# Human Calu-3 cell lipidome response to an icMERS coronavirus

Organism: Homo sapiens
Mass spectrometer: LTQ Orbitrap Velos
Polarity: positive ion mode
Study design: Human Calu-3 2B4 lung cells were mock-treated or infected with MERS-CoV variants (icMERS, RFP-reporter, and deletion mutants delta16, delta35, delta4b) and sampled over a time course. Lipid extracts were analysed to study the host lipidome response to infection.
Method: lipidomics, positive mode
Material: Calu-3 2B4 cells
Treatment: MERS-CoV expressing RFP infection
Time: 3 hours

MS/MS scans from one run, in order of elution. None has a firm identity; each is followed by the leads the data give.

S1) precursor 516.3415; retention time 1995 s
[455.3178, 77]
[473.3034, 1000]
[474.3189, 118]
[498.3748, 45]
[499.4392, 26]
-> The ion is C25H52NNaO6P+. This ion alone may not settle the call.

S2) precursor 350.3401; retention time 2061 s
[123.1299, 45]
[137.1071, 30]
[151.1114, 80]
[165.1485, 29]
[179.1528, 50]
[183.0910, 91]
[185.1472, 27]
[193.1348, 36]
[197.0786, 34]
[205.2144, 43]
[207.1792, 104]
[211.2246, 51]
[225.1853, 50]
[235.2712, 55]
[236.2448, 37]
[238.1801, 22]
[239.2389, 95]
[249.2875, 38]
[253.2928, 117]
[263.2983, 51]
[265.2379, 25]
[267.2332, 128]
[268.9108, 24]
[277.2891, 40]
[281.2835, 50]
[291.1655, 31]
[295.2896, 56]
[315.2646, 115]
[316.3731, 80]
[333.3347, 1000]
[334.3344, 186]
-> Best ion formula, uncertain: C23H44NO+. A better scan would help confirm this. Much of the strong signal is not assigned to this ion.

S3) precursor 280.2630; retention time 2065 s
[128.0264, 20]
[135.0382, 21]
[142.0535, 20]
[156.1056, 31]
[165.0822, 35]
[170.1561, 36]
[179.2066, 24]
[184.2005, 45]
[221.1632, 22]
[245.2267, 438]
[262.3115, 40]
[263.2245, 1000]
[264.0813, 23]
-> Best ion formula, uncertain: C18H34NO+.

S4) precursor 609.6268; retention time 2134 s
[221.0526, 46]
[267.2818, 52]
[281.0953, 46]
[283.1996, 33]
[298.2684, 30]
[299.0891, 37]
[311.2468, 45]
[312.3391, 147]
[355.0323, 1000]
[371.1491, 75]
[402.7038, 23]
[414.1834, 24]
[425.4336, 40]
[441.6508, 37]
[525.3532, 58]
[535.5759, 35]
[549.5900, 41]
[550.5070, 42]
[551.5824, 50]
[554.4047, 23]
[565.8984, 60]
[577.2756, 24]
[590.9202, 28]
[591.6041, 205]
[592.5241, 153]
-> Reads as siloxane background ion. A better scan would help confirm this.

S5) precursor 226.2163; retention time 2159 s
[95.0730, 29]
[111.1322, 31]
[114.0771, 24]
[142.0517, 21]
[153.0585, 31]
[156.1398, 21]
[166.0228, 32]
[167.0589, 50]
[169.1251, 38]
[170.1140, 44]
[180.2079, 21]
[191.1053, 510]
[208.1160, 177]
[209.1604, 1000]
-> The ion is C14H28NO+. A better scan would help confirm this. Much of the strong signal is not assigned to this ion.

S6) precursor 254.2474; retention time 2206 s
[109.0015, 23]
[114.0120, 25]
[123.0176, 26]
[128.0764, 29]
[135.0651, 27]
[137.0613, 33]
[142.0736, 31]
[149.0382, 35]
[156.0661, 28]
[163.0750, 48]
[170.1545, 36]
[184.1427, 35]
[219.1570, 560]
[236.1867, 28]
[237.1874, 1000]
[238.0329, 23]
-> The ion is C16H32NO+. A better scan would help confirm this. Much of the strong signal is not assigned to this ion.

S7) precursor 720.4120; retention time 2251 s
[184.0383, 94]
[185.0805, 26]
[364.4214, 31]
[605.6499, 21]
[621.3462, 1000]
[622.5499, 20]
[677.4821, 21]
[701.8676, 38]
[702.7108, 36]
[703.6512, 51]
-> Tentative formulas, best first: C39H62NO9S+, score 0.27.

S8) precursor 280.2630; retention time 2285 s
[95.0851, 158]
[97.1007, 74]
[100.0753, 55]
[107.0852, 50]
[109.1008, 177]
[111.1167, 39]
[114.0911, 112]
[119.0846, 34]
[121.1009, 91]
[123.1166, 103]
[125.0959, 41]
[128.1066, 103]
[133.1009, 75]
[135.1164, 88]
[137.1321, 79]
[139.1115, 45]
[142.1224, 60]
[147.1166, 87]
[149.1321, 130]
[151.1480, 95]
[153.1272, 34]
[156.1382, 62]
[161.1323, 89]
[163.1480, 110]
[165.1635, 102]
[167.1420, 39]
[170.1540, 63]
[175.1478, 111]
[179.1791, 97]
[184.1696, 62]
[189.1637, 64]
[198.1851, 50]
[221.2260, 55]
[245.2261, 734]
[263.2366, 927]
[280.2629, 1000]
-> Likely the lipid FA 18:2 amide (C18H33NO, [M+H]+).
Annotated peaks: 95.0851: C7H11+; 97.1007: C7H13+; 100.0753: C5H10NO+; 107.0852: C8H11+; 109.1008: C8H13+; 111.1167: C8H15+; 114.0911: C6H12NO+; 121.1009: C9H13+; 123.1166: C9H15+; 125.0959: C8H13O+; 128.1066: C7H14NO+; 133.1009: C10H13+; 135.1164: C10H15+; 137.1321: C10H17+; 139.1115: C9H15O+; 142.1224: C8H16NO+; 147.1166: C11H15+; 149.1321: C11H17+; 151.1480: C11H19+; 156.1382: C9H18NO+; 163.1480: C12H19+; 165.1635: C12H21+; 167.1420: C11H19O+; 170.1540: C10H20NO+; 179.1791: C13H23+; 184.1696: C11H22NO+ (loss of C7H12); 198.1851: C12H24NO+ (loss of C6H10); 221.2260: C16H29+ (loss of C2H5NO); 245.2261: C18H29+ (loss of H2O + NH3); 263.2366: C18H31O+ (loss of NH3); 280.2629: C18H34NO+ precursor
